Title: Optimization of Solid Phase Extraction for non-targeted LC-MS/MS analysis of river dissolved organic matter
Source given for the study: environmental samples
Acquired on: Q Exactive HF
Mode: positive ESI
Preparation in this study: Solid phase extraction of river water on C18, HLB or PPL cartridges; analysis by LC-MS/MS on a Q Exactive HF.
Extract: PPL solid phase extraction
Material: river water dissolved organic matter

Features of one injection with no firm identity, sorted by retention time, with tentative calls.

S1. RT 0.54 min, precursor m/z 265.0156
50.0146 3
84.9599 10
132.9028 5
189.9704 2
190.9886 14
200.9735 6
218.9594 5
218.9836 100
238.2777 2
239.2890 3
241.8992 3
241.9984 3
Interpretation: Reads as metal adduct ion.

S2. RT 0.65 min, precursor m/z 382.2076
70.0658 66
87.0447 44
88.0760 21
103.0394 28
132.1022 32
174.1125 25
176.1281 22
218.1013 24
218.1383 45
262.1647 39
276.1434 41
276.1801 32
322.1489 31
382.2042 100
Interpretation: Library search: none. No confident formula. Small ions: 174.1125 C8H16NO3+, 132.1022 C6H14NO2+, 103.0394 C4H7O3+, 88.0760 C4H10NO+, 87.0447 C4H7O2+.

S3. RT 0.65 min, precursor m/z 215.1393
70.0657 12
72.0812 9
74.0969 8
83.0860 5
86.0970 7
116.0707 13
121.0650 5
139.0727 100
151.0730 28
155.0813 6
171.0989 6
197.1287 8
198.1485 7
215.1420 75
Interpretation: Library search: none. No confident formula. Small ions: 155.0813 C7H11N2O2+, 116.0707 C5H10NO2+, 86.0970 C5H12N+, 83.0860 C6H11+, 74.0969 C4H12N+, 72.0812 C4H10N+.

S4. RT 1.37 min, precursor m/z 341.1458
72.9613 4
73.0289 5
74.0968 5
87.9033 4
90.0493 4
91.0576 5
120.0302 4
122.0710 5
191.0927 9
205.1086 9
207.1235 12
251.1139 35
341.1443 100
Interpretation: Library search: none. Candidate ion formulas, none certain: C14H21N4O6+, score 0.33. Small ions: 122.0710 C6H8N3+, 74.0968 C4H12N+, 73.0289 C3H5O2+.

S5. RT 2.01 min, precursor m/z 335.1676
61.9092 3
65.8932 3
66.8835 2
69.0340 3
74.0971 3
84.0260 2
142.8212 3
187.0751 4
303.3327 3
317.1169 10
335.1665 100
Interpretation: Ion formula C13H28NaO8+; adduct and structure open. This ion alone may not settle the call.

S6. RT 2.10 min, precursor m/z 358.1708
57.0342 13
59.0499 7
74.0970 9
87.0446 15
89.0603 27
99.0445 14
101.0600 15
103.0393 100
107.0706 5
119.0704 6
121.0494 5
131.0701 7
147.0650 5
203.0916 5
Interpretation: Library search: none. Candidate ion formulas, none certain: C13H28NO10+, score 0.84. Under C13H28NO10+: main product ions: 147.0650 C6H11O4+, 131.0701 C6H11O3+, 121.0494 C4H9O4+, 119.0704 C5H11O3+, 107.0706 C4H11O3+, 103.0393 C4H7O3+, 101.0600 C5H9O2+, 99.0445 C5H7O2+, 89.0603 C4H9O2+, 87.0446 C4H7O2+, 59.0499 C3H7O+, 57.0342 C3H5O+.

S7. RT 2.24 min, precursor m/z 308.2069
51.9448 5
57.0704 7 C4H9+
69.0339 5 C4H5O+
74.0971 100 C4H12N+
167.9079 5
234.2292 5
236.0931 5
285.0116 6
Interpretation: Best ion formula, uncertain: C14H30NO6+.

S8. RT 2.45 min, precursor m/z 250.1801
58.0658 10 C3H8N+
84.0449 5 C4H6NO+
91.0547 100 C7H7+
95.0613 6
108.0445 12 C6H6NO+
121.0761 8
156.0116 25
156.9025 5
158.1175 36 C8H16NO2+ (loss of C7H8)
184.0867 13
218.8650 22
232.0977 9
232.1323 7
250.1799 75 precursor
Interpretation: Ion C15H24NO2+, likely [M]+ of C15H24NO2; structure open.
Chance of each structure for C15H24NO2 [M]+: C[N+](C)(CCCCCC(=O)O)Cc1ccccc1 (in silico), p=0.15; something else, p=0.85

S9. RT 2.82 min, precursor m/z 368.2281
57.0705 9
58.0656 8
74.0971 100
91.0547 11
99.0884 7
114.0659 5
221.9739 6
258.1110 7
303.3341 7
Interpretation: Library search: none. No confident formula. Small ions: 114.0659 C4H8N3O+, 91.0547 C7H7+, 58.0656 C3H8N+.

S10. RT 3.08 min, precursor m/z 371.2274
73.0475 18
74.0970 17
89.0601 100 C4H9O2+ from *CCOCCO
91.0581 29
97.0285 5 C5H5O2+
133.0863 23 C6H13O3+ from *CCOCCOCCO
145.1002 5
173.0967 8 C12H13O+
189.0913 7 C12H13O2+
218.1774 27
268.9775 6
279.1394 6
285.0096 18
303.3187 7
Interpretation: [M+H]+ of C16H34O9, probably Octaethylene glycol, OCCOCCOCCOCCOCCOCCOCCOCCO.
Chance of each structure for C16H34O9 [M+H]+: Octaethylene glycol, OCCOCCOCCOCCOCCOCCOCCOCCO, p=0.72; something else, p=0.28

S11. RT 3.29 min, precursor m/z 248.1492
86.0601 5 C4H8NO+
102.0556 7 C4H8NO2+
114.0549 8 C5H8NO2+
125.0232 12 C6H5O3+
128.0706 5 C6H10NO2+
156.1019 33 C8H14NO2+ (loss of C3H8O3)
184.0968 100 C9H14NO3+ (loss of C2H8O2)
202.0877 6
202.1066 27
217.8847 8
217.9104 12
230.0267 6
230.0825 6
230.1389 6 C11H20NO4+ (loss of H2O)
Interpretation: Ion C11H22NO5+, likely [M+H]+ of C11H21NO5; structure open.

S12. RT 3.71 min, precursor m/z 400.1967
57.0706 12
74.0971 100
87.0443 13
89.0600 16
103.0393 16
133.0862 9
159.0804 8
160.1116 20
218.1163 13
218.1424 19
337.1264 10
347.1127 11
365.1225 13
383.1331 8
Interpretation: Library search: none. No confident formula. Small ions: 133.0862 C6H13O3+, 103.0393 C4H7O3+, 89.0600 C4H9O2+, 87.0443 C4H7O2+. Often a marker: 89.0600 (polyethylene glycol unit); isomers are possible.

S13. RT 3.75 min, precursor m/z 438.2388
55.9896 3
72.0814 23 C4H10N+
74.0970 43 C4H12N+
116.0125 4
147.0440 100 C9H7O2+
171.9485 4
203.1169 6
204.1019 71 C12H14NO2+
218.1174 10 C13H16NO2+
221.1287 7 C12H17N2O2+
275.1757 14 C16H23N2O2+
292.2010 33
303.3234 6
438.2379 15 precursor
Interpretation: [M+H]+ of C25H31N3O4; best candidate, uncertain: Dicoumaroyl Spermidine, O=C(C=Cc1ccc(O)cc1)NCCCCNCCCNC(=O)C=Cc1ccc(O)cc1.
Chance of each structure for C25H31N3O4 [M+H]+: Dicoumaroyl Spermidine, O=C(C=Cc1ccc(O)cc1)NCCCCNCCCNC(=O)C=Cc1ccc(O)cc1, p=0.51; O=C1CC(c2ccc(O)cc2)NCCCN(C(=O)C=Cc2ccc(O)cc2)CCCCN1, p=0.09; O=C1CC(c2ccc(O)cc2)NCCCCN(C(=O)C=Cc2ccc(O)cc2)CCCN1 (in silico), p=0.03; something else, p=0.37

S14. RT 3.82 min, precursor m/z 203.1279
69.0705 100 C5H9+
89.0599 12 C4H9O2+
97.0650 46 C6H9O+
119.0856 14 C9H11+ (loss of CH8O4)
129.0700 14
131.0857 12 C10H11+ (loss of H8O4)
133.1013 12
141.0910 77 C8H13O2+ (loss of C2H6O2)
157.1006 32
161.0957 17
175.0748 17
175.1115 28
185.0593 12
185.0978 18
Interpretation: Ion C10H19O4+, likely [M+H]+ of C10H18O4; structure open.
Chance of each structure for C10H18O4 [M+H]+: 2-(2-hydroxyethoxy)ethyl 2,3-dimethylbut-2-enoate, CC(C)=C(C)C(=O)OCCOCCO, p=0.10; something else, p=0.90

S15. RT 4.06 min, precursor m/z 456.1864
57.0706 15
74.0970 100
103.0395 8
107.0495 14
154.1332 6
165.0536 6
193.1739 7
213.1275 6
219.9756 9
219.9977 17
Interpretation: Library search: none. No confident formula. Small ions: 107.0495 C7H7O+, 103.0395 C4H7O3+, 74.0970 C4H12N+.

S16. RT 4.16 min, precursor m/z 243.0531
72.0450 100 C3H6NO+
154.0053 23 C8H5KN+ (loss of C3H7NO2)
155.0851 8
159.0806 7 C11H11O+ (loss of HKN2O)
187.0757 7
187.1104 8
197.0960 17
197.1332 8
201.0921 7
201.1277 7
215.1069 11
218.7625 9
218.7856 19
243.0542 19 precursor
Interpretation: Best ion formula, uncertain: C11H12KN2O2+. This ion alone may not settle the call.

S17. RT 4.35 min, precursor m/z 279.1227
69.0705 69 C5H9+
97.0654 35 C6H9O+
115.0753 23 C6H11O2+
141.0910 100 C8H13O2+
145.1011 17 C11H13+
149.0234 24 C8H5O3+
159.1011 19 C8H15O3+
159.1166 17 C12H15+
187.1116 25 C13H15O+ (loss of C2H4O4)
203.1274 26
215.1060 22
218.0565 17
233.1148 24
279.1230 22 precursor
Interpretation: Ion C15H19O5+, likely [M+H]+ of C15H18O5; structure open.

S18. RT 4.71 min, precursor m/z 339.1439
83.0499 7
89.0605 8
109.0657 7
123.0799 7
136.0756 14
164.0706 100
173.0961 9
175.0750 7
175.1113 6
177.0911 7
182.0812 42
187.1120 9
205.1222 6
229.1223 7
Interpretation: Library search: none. No confident formula. Small ions: 136.0756 C8H10NO+.

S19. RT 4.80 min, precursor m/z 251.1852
55.0550 11 C4H7+
57.0706 21 C4H9+ from *CCCC
59.0499 5 C3H7O+
73.0655 4
83.0862 5 C6H11+
89.0602 100 C4H9O2+ from *CCOCCO
101.0964 15 C6H13O+ from *CCOCCCC
107.0704 4
133.0861 15 C6H13O3+ from *CCOCCOCCO
145.1223 5 C8H17O2+ from *CCOCCOCCCC
159.1168 3
191.1071 2
205.1213 5
233.1166 3
Interpretation: [M+H]+ of C12H26O5, probably Tetraethyleneglycol monobutyl ether, CCCCOCCOCCOCCOCCO. Class: Organooxygen compounds.
Chance of each structure for C12H26O5 [M+H]+: Tetraethyleneglycol monobutyl ether, CCCCOCCOCCOCCOCCO, p=0.78; something else, p=0.22

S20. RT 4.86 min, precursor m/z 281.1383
73.0473 37
91.0584 38
109.0654 35 C7H9O+
119.0859 38 C9H11+
133.1016 53 C10H13+
147.1166 38 C11H15+
161.0964 36 C11H13O+
175.1119 49 C12H15O+
189.0911 37 C12H13O2+ (loss of C3H8O3)
189.1275 51 C13H17O+ (loss of C2H4O4)
217.1217 69 C14H17O2+ (loss of CH2O2 + H2O)
235.1335 59 C14H19O3+ (loss of CH2O2)
263.1292 43
266.9980 100
Interpretation: Ion C15H21O5+, likely [M+H]+ of C15H20O5; structure open.

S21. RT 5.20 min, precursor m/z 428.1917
57.0707 10 C4H9+
59.0499 53 C3H7O+
74.0970 100
89.0596 10 C4H9O2+
103.0393 24 C4H7O3+
117.0546 29 C5H9O3+
131.0706 17 C6H11O3+
145.1017 6 C11H13+
218.2602 21
303.3366 8
347.1458 8
389.8027 6
393.1534 6
405.4437 7
Interpretation: Best ion formula, uncertain: C20H30NO9+. The call may need more than this one scan.

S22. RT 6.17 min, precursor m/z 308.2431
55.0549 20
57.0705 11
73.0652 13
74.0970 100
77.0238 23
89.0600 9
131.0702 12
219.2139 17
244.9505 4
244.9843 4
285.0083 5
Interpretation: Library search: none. No confident formula. Small ions: 89.0600 C4H9O2+, 77.0238 C2H5O3+, 73.0652 C4H9O+.

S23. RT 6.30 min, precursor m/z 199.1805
72.0450 4 C3H6NO+
74.0970 100 C4H12N+
83.0859 7 C6H11+
100.0761 32 C5H10NO+ (loss of C6H13N)
107.0732 23 C7H9N+•
128.9505 4
142.0419 57
143.0857 4
146.9613 3
156.0935 3
157.1010 3
171.1175 6
184.0884 4
199.1801 24 precursor
Interpretation: Ion C11H23N2O+, likely [M+H]+ of C11H22N2O; structure open. Class: Organic carbonic acids and derivatives.
Chance of each structure for C11H22N2O [M+H]+: 3-cyclohexyl-1,1-diethylurea, CCN(CC)C(=O)NC1CCCCC1, p=0.20; something else, p=0.80

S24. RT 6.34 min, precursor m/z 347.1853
95.0860 47 C7H11+
107.0857 53 C8H11+
149.0962 33 C10H13O+
157.1014 45 C12H13+
159.1175 39 C12H15+
171.1165 35 C13H15+
173.0958 49 C12H13O+
213.1277 36 C15H17O+
218.9400 72
218.9655 43
283.1689 64 C19H23O2+ (loss of CH2O2 + H2O)
301.1790 55
329.1739 82
347.1851 100 precursor
Interpretation: Ion C20H27O5+, likely [M+H]+ of C20H26O5; structure open.

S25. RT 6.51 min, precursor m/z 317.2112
95.0857 14 C7H11+
105.0698 17 C8H9+
107.0855 16 C8H11+
121.1012 18 C9H13+
149.0958 24 C10H13O+
159.1165 13 C12H15+
163.1111 16 C11H15O+
197.1326 14 C15H17+
211.1480 16 C16H19+
218.7974 24
253.1950 19 C19H25+ (loss of CH2O2 + H2O)
271.1701 13 C18H23O2+ (loss of C2H6O)
271.2047 26
317.2108 100 precursor
Interpretation: Ion formula C20H29O3+; adduct and structure open.
Chance of each structure: CC(C)C1(O)C=C2C(=O)CC3C(C)(C(=O)O)CCCC3(C)C2CC1 as [M+H-H2O]+, p=0.07; C=C1C(=O)C23CCC4C(C)(C(=O)O)CCCC4(C)C2CCC1C3 as [M+H]+, p=0.04; something else, p=0.89

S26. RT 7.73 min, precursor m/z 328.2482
57.0706 10 C4H9+
74.0970 100 C4H12N+
152.8224 4
218.2245 26
285.2159 4
297.7139 4
303.3355 8
Interpretation: Best ion formula, uncertain: C18H34NO4+. This scan alone may not settle the call.

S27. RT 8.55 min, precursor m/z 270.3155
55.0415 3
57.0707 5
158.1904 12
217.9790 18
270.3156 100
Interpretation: Ion formula C18H40N+; adduct and structure open.

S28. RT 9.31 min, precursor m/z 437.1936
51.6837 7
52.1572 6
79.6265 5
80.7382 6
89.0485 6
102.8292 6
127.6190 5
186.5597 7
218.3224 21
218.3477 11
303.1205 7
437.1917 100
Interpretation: Ion formula C24H30NaO6+; adduct and structure open. This ion alone may not settle the call.

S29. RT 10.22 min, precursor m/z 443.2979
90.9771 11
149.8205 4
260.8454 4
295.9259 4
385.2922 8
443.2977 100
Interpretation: Ion formula C22H44NaO7+; adduct and structure open. This ion alone may not settle the call.
